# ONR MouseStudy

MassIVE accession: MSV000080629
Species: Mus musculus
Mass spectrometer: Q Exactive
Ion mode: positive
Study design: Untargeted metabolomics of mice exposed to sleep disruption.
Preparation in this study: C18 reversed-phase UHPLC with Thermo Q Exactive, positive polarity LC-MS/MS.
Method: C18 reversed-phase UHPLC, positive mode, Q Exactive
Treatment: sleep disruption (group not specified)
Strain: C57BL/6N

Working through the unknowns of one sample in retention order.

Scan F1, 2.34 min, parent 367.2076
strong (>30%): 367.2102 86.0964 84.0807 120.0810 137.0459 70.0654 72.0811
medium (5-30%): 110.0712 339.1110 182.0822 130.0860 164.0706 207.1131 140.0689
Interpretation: Fragments with one fitting formula: 120.0810 C8H10N+, 86.0964 C5H12N+, 84.0807 C5H10N+, 72.0811 C4H10N+, 70.0654 C4H8N+. Commonly read as 120.0810 (phenylalanine immonium), 86.0964 (leucine or isoleucine immonium), 84.0807 (lysine or pipecolate immonium), though other structures fit. Tentative formulas, best first: C15H31N2O8+ (88% of fragment height). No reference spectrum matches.

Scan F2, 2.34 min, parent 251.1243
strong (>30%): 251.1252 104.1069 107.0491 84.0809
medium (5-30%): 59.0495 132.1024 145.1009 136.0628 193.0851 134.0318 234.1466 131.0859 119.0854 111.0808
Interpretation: Fragments with one fitting formula: 104.1069 C5H14NO+, 84.0809 C5H10N+, 59.0495 C3H7O+. Commonly read as 104.1069 (choline), 84.0809 (lysine or pipecolate immonium), though other structures fit. No formula scored well. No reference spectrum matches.

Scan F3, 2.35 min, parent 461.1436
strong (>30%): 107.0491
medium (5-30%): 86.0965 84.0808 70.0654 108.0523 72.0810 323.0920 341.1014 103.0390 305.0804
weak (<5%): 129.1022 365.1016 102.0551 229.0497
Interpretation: Fragments with one fitting formula: 103.0390 C4H7O3+, 86.0965 C5H12N+, 84.0808 C5H10N+, 72.0810 C4H10N+, 70.0654 C4H8N+. No formula scored well. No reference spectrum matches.

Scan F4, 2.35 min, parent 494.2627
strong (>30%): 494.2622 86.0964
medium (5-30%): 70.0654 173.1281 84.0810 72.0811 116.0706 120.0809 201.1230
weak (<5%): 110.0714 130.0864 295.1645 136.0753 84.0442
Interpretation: Likely formula C26H37N3O5 ([M+Na]+, ion C26H37N3NaO5+). Class: Phenols. This ion alone may not settle the call. (p = 0.88).
Assigned peaks: 494.2622 = C26H37N3NaO5+ precursor; 201.1230 = C9H17N2O3+; 173.1281 = C8H17N2O2+; 136.0753 = C8H10NO+; 130.0864 = C6H12NO2+; 120.0809 = C8H10N+; 116.0706 = C5H10NO2+; 110.0714 = C5H8N3+; 86.0964 = C5H12N+; 84.0810 = C5H10N+; 84.0442 = C4H6NO+; 72.0811 = C4H10N+; 70.0654 = C4H8N+

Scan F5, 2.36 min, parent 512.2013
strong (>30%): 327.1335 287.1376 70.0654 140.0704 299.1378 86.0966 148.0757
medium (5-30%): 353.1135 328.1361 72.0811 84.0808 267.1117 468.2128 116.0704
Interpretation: Ion formula probably C26H30N3O8+. (p = 0.75).
Assigned peaks: 468.2128 = C25H30N3O6+ loss of CO2; 353.1135 = C19H17N2O5+; 327.1335 = C18H19N2O4+; 299.1378 = C17H19N2O3+; 287.1376 = C16H19N2O3+; 267.1117 = C16H15N2O2+; 148.0757 = C9H10NO+; 140.0704 = C7H10NO2+; 116.0704 = C5H10NO2+; 86.0966 = C5H12N+; 84.0808 = C5H10N+; 72.0811 = C4H10N+; 70.0654 = C4H8N+

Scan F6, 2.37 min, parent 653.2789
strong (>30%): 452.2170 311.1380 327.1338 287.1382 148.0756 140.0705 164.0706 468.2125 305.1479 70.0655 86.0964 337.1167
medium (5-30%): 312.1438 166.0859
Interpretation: Fragments with one fitting formula: 86.0964 C5H12N+, 70.0655 C4H8N+. Commonly read as 86.0964 (leucine or isoleucine immonium), 70.0655 (proline immonium), though other structures fit. No formula scored well. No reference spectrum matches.

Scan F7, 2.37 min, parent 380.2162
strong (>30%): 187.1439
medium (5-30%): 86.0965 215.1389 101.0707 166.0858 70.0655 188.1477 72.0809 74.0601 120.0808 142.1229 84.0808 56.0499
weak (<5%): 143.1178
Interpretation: Tentatively Thr-Ile-Phe, CCC(C)C(NC(=O)C(N)C(C)O)C(=O)NC(Cc1ccccc1)C(=O)O or a related isomer (C19H29N3O5, [M+H]+). Class: Polypeptides. (p = 0.52).
Chance of each structure for C19H29N3O5 [M+H]+: Ile-Thr-Phe, CCC(C)C(N)C(=O)NC(C(=O)NC(Cc1ccccc1)C(=O)O)C(C)O 0.30; Leu-Thr-Phe, CC(C)CC(N)C(=O)NC(C(=O)NC(Cc1ccccc1)C(=O)O)C(C)O 0.08; Thr-Ile-Phe, CCC(C)C(NC(=O)C(N)C(C)O)C(=O)NC(Cc1ccccc1)C(=O)O 0.03; other 0.59
Assigned peaks: 215.1389 = C10H19N2O3+; 187.1439 = C9H19N2O2+; 166.0858 = C9H12NO2+; 143.1178 = C7H15N2O+; 142.1229 = C8H16NO+; 120.0808 = C8H10N+; 101.0707 = C4H9N2O+; 86.0965 = C5H12N+; 84.0808 = C5H10N+; 74.0601 = C3H8NO+; 72.0809 = C4H10N+; 70.0655 = C4H8N+; 56.0499 = C3H6N+

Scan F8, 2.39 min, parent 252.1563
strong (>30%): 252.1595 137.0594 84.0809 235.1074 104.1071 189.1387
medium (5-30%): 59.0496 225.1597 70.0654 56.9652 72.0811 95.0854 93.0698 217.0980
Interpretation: Ion formula probably C14H22NO3+. (p = 0.72).
Assigned peaks: 252.1595 = C14H22NO3+ precursor; 137.0594 = C8H9O2+; 104.1071 = C5H14NO+; 95.0854 = C7H11+; 93.0698 = C7H9+; 84.0809 = C5H10N+; 72.0811 = C4H10N+; 70.0654 = C4H8N+; 59.0496 = C3H7O+

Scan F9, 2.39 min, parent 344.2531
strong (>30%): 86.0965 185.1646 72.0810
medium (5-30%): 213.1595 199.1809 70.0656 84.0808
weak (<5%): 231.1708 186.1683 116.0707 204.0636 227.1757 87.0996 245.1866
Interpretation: Likely formula C17H33N3O4 ([M+H]+, ion C17H34N3O4+). A better scan would help confirm this. (p = 0.80).
Assigned peaks: 231.1708 = C11H23N2O3+; 213.1595 = C11H21N2O2+; 199.1809 = C11H23N2O+; 185.1646 = C10H21N2O+; 86.0965 = C5H12N+; 84.0808 = C5H10N+; 72.0810 = C4H10N+; 70.0656 = C4H8N+

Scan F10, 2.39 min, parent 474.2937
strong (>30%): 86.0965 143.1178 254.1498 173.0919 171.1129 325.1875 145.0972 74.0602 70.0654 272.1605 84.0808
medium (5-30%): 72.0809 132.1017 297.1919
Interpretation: Likely formula C21H39N5O7 ([M+H]+, ion C21H40N5O7+). Class: Carboxylic acids and derivatives. (p = 0.89).
Assigned peaks: 325.1875 = C15H25N4O4+; 272.1605 = C12H22N3O4+; 254.1498 = C12H20N3O3+; 173.0919 = C7H13N2O3+; 171.1129 = C8H15N2O2+; 145.0972 = C6H13N2O2+; 143.1178 = C7H15N2O+; 132.1017 = C6H14NO2+; 86.0965 = C5H12N+; 84.0808 = C5H10N+; 74.0602 = C3H8NO+; 72.0809 = C4H10N+; 70.0654 = C4H8N+

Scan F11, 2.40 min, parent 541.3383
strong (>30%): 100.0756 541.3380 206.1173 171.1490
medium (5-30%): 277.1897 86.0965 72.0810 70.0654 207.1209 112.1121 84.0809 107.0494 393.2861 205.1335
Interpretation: Likely formula C30H44N4O5 ([M+H]+, ion C30H45N4O5+). Class: Phenols. (p = 0.83).
Chance of each structure for C30H44N4O5 [M+H]+: CC(=O)NCCCNCCCCN(CCCNC(=O)CCc1ccc(O)cc1)C(=O)CCc1ccc(O)cc1 (in silico) 0.20; other 0.80
Assigned peaks: 541.3380 = C30H45N4O5+ precursor; 393.2861 = C21H37N4O3+; 277.1897 = C16H25N2O2+; 206.1173 = C12H16NO2+; 205.1335 = C12H17N2O+; 171.1490 = C9H19N2O+; 112.1121 = C7H14N+; 107.0494 = C7H7O+; 100.0756 = C5H10NO+; 86.0965 = C5H12N+; 84.0809 = C5H10N+; 72.0810 = C4H10N+; 70.0654 = C4H8N+

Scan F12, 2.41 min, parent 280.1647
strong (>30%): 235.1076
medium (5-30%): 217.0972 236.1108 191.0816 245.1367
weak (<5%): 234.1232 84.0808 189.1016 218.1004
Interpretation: Ion formula probably C14H22N3O3+. (p = 0.66).
Assigned peaks: 235.1076 = C12H15N2O3+ loss of C2H7N; 234.1232 = C12H16N3O2+ loss of C2H6O; 217.0972 = C12H13N2O2+ loss of C2H9NO; 191.0816 = C10H11N2O2+ loss of C4H11NO

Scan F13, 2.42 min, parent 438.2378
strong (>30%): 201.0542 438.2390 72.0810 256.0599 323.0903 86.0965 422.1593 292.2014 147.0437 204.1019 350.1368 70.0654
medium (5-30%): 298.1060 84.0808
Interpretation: Likely formula C25H31N3O4 ([M+H]+, ion C25H32N3O4+). A better scan would help confirm this. (p = 0.90).
Chance of each structure for C25H31N3O4 [M+H]+: Lunarine, O=C1CCC23C=CC(=O)NCCCCNCCCNC(=O)C=Cc4ccc(c2c4)OC3C1 0.17; Dicoumaroyl Spermidine, O=C(C=Cc1ccc(O)cc1)NCCCCNCCCNC(=O)C=Cc1ccc(O)cc1 0.13; O=C1CCC23C=CC(=O)NCCCNCCCCNC(=O)C=Cc4ccc(c2c4)OC3C1 0.03; other 0.67
Assigned peaks: 438.2390 = C25H32N3O4+ precursor; 350.1368 = C21H20NO4+ loss of C4H12N2; 298.1060 = C17H16NO4+; 292.2014 = C16H26N3O2+; 256.0599 = C14H10NO4+; 204.1019 = C12H14NO2+; 201.0542 = C12H9O3+; 147.0437 = C9H7O2+; 86.0965 = C5H12N+; 84.0808 = C5H10N+; 72.0810 = C4H10N+; 70.0654 = C4H8N+

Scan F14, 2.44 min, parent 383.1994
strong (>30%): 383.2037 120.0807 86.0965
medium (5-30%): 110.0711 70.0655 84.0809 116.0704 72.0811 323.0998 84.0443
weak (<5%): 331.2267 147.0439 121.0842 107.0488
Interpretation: Fragments with one fitting formula: 120.0807 C8H10N+, 116.0704 C5H10NO2+, 86.0965 C5H12N+, 84.0809 C5H10N+, 84.0443 C4H6NO+, 72.0811 C4H10N+, 70.0655 C4H8N+. Commonly read as 120.0807 (phenylalanine immonium), 86.0965 (leucine or isoleucine immonium), 84.0809 (lysine or pipecolate immonium), though other structures fit. No formula scored well. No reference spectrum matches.

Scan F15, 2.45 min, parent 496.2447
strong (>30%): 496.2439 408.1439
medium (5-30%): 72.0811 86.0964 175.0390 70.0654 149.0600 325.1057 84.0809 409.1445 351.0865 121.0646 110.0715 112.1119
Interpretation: Ion formula probably C27H34N3O6+. (p = 0.57).
Chance of each structure for C27H33N3O6 [M+H]+: COc1c2ccc(c1OC)Oc1cc(ccc1O)C=CC(=O)NCCCNCCCCNC(=O)C=C2 0.09; COc1cc2cc(OC)c1C=CC(=O)NCCCCNCCCNC(=O)C=Cc1ccc(O)c(c1)O2 0.05; COc1cc2ccc1Oc1cc(cc(OC)c1O)C=CC(=O)NCCCCNCCCNC(=O)C=C2 (in silico) 0.04; other 0.82
Assigned peaks: 496.2439 = C27H34N3O6+ precursor; 408.1439 = C23H22NO6+ loss of C4H12N2; 351.0865 = C20H15O6+; 325.1057 = C19H17O5+; 175.0390 = C10H7O3+; 149.0600 = C9H9O2+; 121.0646 = C8H9O+; 112.1119 = C7H14N+; 110.0715 = C5H8N3+; 86.0964 = C5H12N+; 84.0809 = C5H10N+; 72.0811 = C4H10N+; 70.0654 = C4H8N+

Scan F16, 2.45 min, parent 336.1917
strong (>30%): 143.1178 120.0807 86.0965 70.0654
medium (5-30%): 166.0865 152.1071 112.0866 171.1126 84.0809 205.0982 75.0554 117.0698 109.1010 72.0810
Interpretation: Tentatively Gly-Leu-Phe, CC(C)CC(NC(=O)CN)C(=O)NC(Cc1ccccc1)C(=O)O or a related isomer (C17H25N3O4, [M+H]+). (p = 0.51).
Chance of each structure for C17H25N3O4 [M+H]+: Gly-Leu-Phe, CC(C)CC(NC(=O)CN)C(=O)NC(Cc1ccccc1)C(=O)O 0.28; Gly-Phe-Leu, CC(C)CC(NC(=O)C(Cc1ccccc1)NC(=O)CN)C(=O)O 0.05; Gly-Phe-Ile, CCC(C)C(NC(=O)C(Cc1ccccc1)NC(=O)CN)C(=O)O 0.05; Gly-Ile-Phe, CCC(C)C(NC(=O)CN)C(=O)NC(Cc1ccccc1)C(=O)O 0.05; other 0.57
Assigned peaks: 205.0982 = C11H13N2O2+; 171.1126 = C8H15N2O2+; 166.0865 = C9H12NO2+; 152.1071 = C9H14NO+; 143.1178 = C7H15N2O+; 120.0807 = C8H10N+; 117.0698 = C9H9+; 112.0866 = C5H10N3+; 109.1010 = C8H13+; 86.0965 = C5H12N+; 84.0809 = C5H10N+; 75.0554 = C2H7N2O+; 72.0810 = C4H10N+; 70.0654 = C4H8N+

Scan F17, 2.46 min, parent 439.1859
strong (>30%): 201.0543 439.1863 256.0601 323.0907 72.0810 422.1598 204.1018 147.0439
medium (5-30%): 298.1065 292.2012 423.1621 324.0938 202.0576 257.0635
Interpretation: Likely formula C24H26N2O6 ([M+H]+, ion C24H27N2O6+). (p = 0.85).
Assigned peaks: 439.1863 = C24H27N2O6+ precursor; 422.1598 = C24H24NO6+ loss of NH3; 323.0907 = C19H15O5+; 298.1065 = C17H16NO4+; 256.0601 = C14H10NO4+; 204.1018 = C12H14NO2+; 201.0543 = C12H9O3+; 147.0439 = C9H7O2+; 72.0810 = C4H10N+

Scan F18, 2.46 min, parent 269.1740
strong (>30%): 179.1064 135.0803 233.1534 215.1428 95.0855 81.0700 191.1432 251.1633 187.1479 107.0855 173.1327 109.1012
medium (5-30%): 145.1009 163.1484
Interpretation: Precursor loses H2O to 251.1633, 2 H2O to 233.1534, 3 H2O to 215.1428. Fragments with one fitting formula: 163.1484 C12H19+, 109.1012 C8H13+, 107.0855 C8H11+, 95.0855 C7H11+, 81.0700 C6H9+. No formula scored well. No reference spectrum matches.

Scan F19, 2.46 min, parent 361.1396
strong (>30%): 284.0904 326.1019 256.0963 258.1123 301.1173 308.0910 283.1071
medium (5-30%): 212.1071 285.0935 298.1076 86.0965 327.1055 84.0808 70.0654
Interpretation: Ion formula probably C18H21N2O6+. This spectrum alone may not be enough to confirm it. (p = 0.61).
Assigned peaks: 326.1019 = C18H16NO5+ loss of H2O + NH3; 308.0910 = C18H14NO4+ loss of 2 H2O + NH3; 301.1173 = C16H17N2O4+ loss of C2H4O2; 298.1076 = C17H16NO4+ loss of CH5NO2; 284.0904 = C16H14NO4+ loss of C2H7NO2; 283.1071 = C16H15N2O3+ loss of C2H6O3; 258.1123 = C15H16NO3+; 256.0963 = C15H14NO3+; 212.1071 = C14H14NO+; 86.0965 = C5H12N+; 84.0808 = C5H10N+; 70.0654 = C4H8N+

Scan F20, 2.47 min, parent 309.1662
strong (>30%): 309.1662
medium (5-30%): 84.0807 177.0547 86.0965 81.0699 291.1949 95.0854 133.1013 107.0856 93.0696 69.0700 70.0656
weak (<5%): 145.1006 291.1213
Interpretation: Fragments with one fitting formula: 133.1013 C10H13+, 107.0856 C8H11+, 95.0854 C7H11+, 93.0696 C7H9+, 86.0965 C5H12N+, 84.0807 C5H10N+, 81.0699 C6H9+, 70.0656 C4H8N+, 69.0700 C5H9+. Commonly read as 86.0965 (leucine or isoleucine immonium), 84.0807 (lysine or pipecolate immonium), 70.0656 (proline immonium), though other structures fit. No formula scored well. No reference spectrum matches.

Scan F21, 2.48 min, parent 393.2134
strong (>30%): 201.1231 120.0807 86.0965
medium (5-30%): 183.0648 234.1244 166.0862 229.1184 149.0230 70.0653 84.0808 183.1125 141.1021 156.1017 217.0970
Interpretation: Tentatively Asn-Ile-Phe, CCC(C)C(NC(=O)C(N)CC(N)=O)C(=O)NC(Cc1ccccc1)C(=O)O or a related isomer (C19H28N4O5, [M+H]+). Class: Polypeptides. (p = 0.51).
Assigned peaks: 234.1244 = C12H16N3O2+; 229.1184 = C10H17N2O4+; 217.0970 = C12H13N2O2+; 201.1231 = C9H17N2O3+; 183.1125 = C9H15N2O2+; 183.0648 = C9H11O4+; 166.0862 = C9H12NO2+; 156.1017 = C8H14NO2+; 149.0230 = C8H5O3+; 141.1021 = C7H13N2O+; 120.0807 = C8H10N+; 86.0965 = C5H12N+; 84.0808 = C5H10N+; 70.0653 = C4H8N+

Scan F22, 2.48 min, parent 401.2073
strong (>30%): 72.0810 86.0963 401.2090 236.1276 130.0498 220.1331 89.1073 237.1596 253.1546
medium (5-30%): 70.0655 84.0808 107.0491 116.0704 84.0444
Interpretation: Likely formula C22H28N2O5 ([M+H]+, ion C22H29N2O5+). A better scan would help confirm this. (p = 0.83).
Chance of each structure for C22H28N2O5 [M+H]+: O=C(CCc1ccc(O)cc1)NCCCCNC(=O)CCc1ccc(O)c(O)c1 (in silico) 0.18; other 0.82
Assigned peaks: 401.2090 = C22H29N2O5+ precursor; 253.1546 = C13H21N2O3+; 237.1596 = C13H21N2O2+; 236.1276 = C13H18NO3+; 220.1331 = C13H18NO2+; 130.0498 = C5H8NO3+; 116.0704 = C5H10NO2+; 107.0491 = C7H7O+; 89.1073 = C4H13N2+; 86.0963 = C5H12N+; 84.0808 = C5H10N+; 84.0444 = C4H6NO+; 72.0810 = C4H10N+; 70.0655 = C4H8N+

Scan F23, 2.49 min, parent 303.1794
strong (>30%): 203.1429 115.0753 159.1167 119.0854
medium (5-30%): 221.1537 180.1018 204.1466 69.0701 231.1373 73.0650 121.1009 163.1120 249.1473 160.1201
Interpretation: Likely formula C15H26O6 ([M+H]+, ion C15H27O6+). (p = 0.75).
Assigned peaks: 249.1473 = C15H21O3+ loss of 3 H2O; 231.1373 = C15H19O2+ loss of H8O4; 221.1537 = C14H21O2+ loss of CH6O4; 203.1429 = C14H19O+; 163.1120 = C11H15O+; 159.1167 = C12H15+; 121.1009 = C9H13+; 119.0854 = C9H11+; 115.0753 = C6H11O2+; 73.0650 = C4H9O+; 69.0701 = C5H9+

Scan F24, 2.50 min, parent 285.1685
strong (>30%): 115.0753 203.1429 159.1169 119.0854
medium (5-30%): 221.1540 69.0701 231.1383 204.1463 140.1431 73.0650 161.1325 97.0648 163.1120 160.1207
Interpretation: Precursor loses 3 H2O to 231.1383, CH2O2 + H2O to 221.1540. Fragments with one fitting formula: 161.1325 C12H17+, 159.1169 C12H15+, 140.1431 C9H18N+, 119.0854 C9H11+, 69.0701 C5H9+. No formula scored well. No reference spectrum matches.

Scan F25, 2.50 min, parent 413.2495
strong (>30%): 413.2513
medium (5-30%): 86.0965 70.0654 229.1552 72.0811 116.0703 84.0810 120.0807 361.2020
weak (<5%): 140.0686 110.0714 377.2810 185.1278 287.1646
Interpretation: Fragments with one fitting formula: 120.0807 C8H10N+, 116.0703 C5H10NO2+, 86.0965 C5H12N+, 84.0810 C5H10N+, 72.0811 C4H10N+, 70.0654 C4H8N+. Commonly read as 120.0807 (phenylalanine immonium), 86.0965 (leucine or isoleucine immonium), 84.0810 (lysine or pipecolate immonium), though other structures fit. No formula scored well. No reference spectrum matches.

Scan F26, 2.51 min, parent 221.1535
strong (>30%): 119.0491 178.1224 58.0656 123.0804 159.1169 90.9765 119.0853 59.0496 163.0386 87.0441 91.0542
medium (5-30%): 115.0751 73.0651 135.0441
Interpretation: Fragments with one fitting formula: 159.1169 C12H15+, 119.0853 C9H11+, 91.0542 C7H7+, 87.0441 C4H7O2+, 59.0496 C3H7O+, 58.0656 C3H8N+. Commonly read as 91.0542 (benzyl or tropylium), though other structures fit. No formula scored well. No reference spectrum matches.

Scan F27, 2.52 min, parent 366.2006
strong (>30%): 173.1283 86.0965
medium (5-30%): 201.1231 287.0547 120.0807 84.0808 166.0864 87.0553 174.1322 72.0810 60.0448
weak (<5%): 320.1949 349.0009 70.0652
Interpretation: Tentatively Ser-Leu-Phe, CC(C)CC(NC(=O)C(N)CO)C(=O)NC(Cc1ccccc1)C(=O)O or a related isomer (C18H27N3O5, [M+H]+). Class: Polypeptides. (p = 0.52).
Chance of each structure for C18H27N3O5 [M+H]+: Ser-Ile-Phe, CCC(C)C(NC(=O)C(N)CO)C(=O)NC(Cc1ccccc1)C(=O)O 0.23; Ser-Leu-Phe, CC(C)CC(NC(=O)C(N)CO)C(=O)NC(Cc1ccccc1)C(=O)O 0.13; other 0.64
Assigned peaks: 201.1231 = C9H17N2O3+; 173.1283 = C8H17N2O2+; 166.0864 = C9H12NO2+; 120.0807 = C8H10N+; 87.0553 = C3H7N2O+; 86.0965 = C5H12N+; 84.0808 = C5H10N+; 72.0810 = C4H10N+; 60.0448 = C2H6NO+

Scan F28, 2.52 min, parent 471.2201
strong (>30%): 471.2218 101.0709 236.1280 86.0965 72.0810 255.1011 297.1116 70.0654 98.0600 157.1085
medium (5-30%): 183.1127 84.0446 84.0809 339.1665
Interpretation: Fragments with one fitting formula: 101.0709 C4H9N2O+, 86.0965 C5H12N+, 84.0809 C5H10N+, 84.0446 C4H6NO+, 72.0810 C4H10N+, 70.0654 C4H8N+. Commonly read as 86.0965 (leucine or isoleucine immonium), 84.0809 (lysine or pipecolate immonium), 84.0446 (glutamate or glutamine fragment), though other structures fit. No formula scored well. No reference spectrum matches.

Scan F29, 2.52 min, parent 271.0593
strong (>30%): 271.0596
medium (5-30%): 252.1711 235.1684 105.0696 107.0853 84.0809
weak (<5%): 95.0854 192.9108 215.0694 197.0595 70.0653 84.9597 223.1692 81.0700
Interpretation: Precursor loses C2H2O3 to 197.0595. Fragments with one fitting formula: 105.0696 C8H9+, 84.0809 C5H10N+, 81.0700 C6H9+, 70.0653 C4H8N+. Commonly read as 84.0809 (lysine or pipecolate immonium), 70.0653 (proline immonium), though other structures fit. No formula scored well. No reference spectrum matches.
